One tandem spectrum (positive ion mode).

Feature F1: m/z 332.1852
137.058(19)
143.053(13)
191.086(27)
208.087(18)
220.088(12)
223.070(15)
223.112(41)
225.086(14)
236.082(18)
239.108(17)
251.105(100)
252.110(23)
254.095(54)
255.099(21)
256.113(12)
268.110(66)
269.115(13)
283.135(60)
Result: Composition C19H26NO4+; not identified further. Retention time: 3.9 min.

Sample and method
The study covers: Homo sapiens, Rattus norvegicus
Instrument: maXis
Preparation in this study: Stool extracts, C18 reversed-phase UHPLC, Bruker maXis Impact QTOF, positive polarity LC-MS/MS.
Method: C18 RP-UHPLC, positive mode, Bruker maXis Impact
Material: stool
Title: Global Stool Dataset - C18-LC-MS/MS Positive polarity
